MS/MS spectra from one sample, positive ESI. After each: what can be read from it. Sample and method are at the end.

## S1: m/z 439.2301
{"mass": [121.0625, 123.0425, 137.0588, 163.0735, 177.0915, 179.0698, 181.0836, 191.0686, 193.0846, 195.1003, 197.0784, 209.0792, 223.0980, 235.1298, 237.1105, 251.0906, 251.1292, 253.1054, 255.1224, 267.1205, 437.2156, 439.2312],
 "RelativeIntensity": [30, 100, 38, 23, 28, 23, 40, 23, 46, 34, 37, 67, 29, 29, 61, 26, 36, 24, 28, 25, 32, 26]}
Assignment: Best ion formula, uncertain: C21H36NaO8+. This spectrum alone may not be enough to confirm it. tR 11.8 min.
Peak formulas, by exact mass: 121.0625 C6H10NaO+; 137.0588 C6H10NaO2+; 163.0735 C8H12NaO2+; 177.0915 C11H13O2+; 181.0836 C8H14NaO3+; 191.0686 C9H12NaO3+; 193.0846 C9H14NaO3+; 195.1003 C9H16NaO3+; 197.0784 C8H14NaO4+; 209.0792 C9H14NaO4+; 223.0980 C12H15O4+; 237.1105 C11H18NaO4+; 251.0906 C11H16NaO5+; 251.1292 C14H19O4+; 253.1054 C11H18NaO5+; 267.1205 C12H20NaO5+; 439.2312 C21H36NaO8+ precursor

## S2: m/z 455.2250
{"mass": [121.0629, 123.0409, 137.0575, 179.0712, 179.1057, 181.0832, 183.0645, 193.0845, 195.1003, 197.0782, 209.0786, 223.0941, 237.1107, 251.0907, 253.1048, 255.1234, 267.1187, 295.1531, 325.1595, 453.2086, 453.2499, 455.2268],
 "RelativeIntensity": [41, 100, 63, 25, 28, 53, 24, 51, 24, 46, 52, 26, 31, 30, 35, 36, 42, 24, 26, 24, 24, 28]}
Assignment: C21H36NaO9+; most likely C21H36O9 as [M+Na]+. No structure assigned. A better scan would help confirm this. tR 12.0 min.
Peak formulas, by exact mass: 121.0629 C6H10NaO+; 137.0575 C6H10NaO2+; 179.0712 C10H11O3+; 179.1057 C9H16NaO2+; 181.0832 C8H14NaO3+; 193.0845 C9H14NaO3+; 195.1003 C9H16NaO3+; 197.0782 C8H14NaO4+; 209.0786 C9H14NaO4+; 223.0941 C10H16NaO4+; 237.1107 C11H18NaO4+; 251.0907 C11H16NaO5+; 253.1048 C11H18NaO5+; 255.1234 C13H19O5+; 295.1531 C14H24NaO5+; 455.2268 C21H36NaO9+ precursor

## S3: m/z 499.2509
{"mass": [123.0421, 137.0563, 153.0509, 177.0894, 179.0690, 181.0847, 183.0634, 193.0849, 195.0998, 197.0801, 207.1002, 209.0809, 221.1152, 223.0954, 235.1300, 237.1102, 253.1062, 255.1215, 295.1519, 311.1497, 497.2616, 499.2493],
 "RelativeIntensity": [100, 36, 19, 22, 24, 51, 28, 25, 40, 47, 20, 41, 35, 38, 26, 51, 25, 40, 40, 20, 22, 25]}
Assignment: Best ion formula, uncertain: C23H40NaO10+. A better scan would help confirm this. tR 12.0 min.
Peak formulas, by exact mass: 177.0894 C9H14NaO2+; 179.0690 C8H12NaO3+; 181.0847 C8H14NaO3+; 183.0634 C7H12NaO4+; 193.0849 C9H14NaO3+; 195.0998 C9H16NaO3+; 197.0801 C8H14NaO4+; 207.1002 C10H16NaO3+; 209.0809 C11H13O4+; 221.1152 C11H18NaO3+; 223.0954 C10H16NaO4+; 237.1102 C11H18NaO4+; 253.1062 C11H18NaO5+; 255.1215 C11H20NaO5+; 295.1519 C14H24NaO5+; 311.1497 C16H23O6+; 499.2493 C23H40NaO10+ precursor

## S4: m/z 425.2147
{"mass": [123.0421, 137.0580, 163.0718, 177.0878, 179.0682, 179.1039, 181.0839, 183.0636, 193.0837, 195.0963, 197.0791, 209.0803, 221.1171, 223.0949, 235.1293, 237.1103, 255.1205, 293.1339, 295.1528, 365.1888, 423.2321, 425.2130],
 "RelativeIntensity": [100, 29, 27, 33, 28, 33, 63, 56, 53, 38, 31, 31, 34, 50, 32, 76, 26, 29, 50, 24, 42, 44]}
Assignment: C20H34NaO8+; most likely C20H34O8 as [M+Na]+. No structure assigned. A better scan would help confirm this. tR 12.0 min.
Peak formulas, by exact mass: 137.0580 C6H10NaO2+; 179.0682 C8H12NaO3+; 179.1039 C9H16NaO2+; 181.0839 C8H14NaO3+; 183.0636 C7H12NaO4+; 193.0837 C9H14NaO3+; 197.0791 C8H14NaO4+; 221.1171 C13H17O3+; 223.0949 C10H16NaO4+; 237.1103 C11H18NaO4+; 255.1205 C11H20NaO5+; 295.1528 C14H24NaO5+; 425.2130 C20H34NaO8+ precursor

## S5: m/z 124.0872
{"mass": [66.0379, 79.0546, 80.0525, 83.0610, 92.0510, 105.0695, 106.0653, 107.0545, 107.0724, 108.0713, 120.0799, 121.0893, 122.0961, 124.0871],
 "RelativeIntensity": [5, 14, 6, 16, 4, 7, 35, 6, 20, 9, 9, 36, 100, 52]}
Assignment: The ion is C6H10N3+. A better scan would help confirm this. Much of the strong signal is not assigned to this ion. tR 12.1 min.

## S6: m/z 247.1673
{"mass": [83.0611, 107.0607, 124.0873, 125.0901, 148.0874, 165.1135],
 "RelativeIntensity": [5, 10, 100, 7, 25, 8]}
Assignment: Best ion formula, uncertain: C12H19N6+. tR 12.2 min.
Peak formulas, by exact mass: 83.0611 C4H7N2+; 107.0607 C6H7N2+; 124.0873 C6H10N3+; 148.0874 C8H10N3+ (C4H9N3 lost); 165.1135 C8H13N4+ (C4H6N2 lost)

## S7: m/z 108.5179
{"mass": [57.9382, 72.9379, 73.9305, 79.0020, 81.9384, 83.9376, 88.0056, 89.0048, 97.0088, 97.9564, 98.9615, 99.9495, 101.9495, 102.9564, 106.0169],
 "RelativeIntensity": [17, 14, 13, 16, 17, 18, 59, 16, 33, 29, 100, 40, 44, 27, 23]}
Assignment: Reads as inorganic or metal-containing ion. tR 12.3 min.

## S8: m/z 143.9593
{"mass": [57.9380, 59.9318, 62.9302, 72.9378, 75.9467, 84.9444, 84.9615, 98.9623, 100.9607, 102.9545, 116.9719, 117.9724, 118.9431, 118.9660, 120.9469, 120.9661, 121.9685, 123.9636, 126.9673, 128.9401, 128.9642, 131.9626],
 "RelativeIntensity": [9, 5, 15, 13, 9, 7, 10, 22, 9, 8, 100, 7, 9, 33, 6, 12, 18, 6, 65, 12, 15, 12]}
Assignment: Reads as inorganic or metal-containing ion. tR 12.3 min.

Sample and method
Organism: Mus musculus
Acquired on: maXis
Preparation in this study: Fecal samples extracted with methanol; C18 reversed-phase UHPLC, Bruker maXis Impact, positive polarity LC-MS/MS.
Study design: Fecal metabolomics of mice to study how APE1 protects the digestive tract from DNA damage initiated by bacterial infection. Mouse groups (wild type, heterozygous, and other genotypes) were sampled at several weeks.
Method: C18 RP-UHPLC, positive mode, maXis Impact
Material: feces
Extract: methanol
Title: SEED Mouse Fecal
Keywords: mouse, fecal, SEED
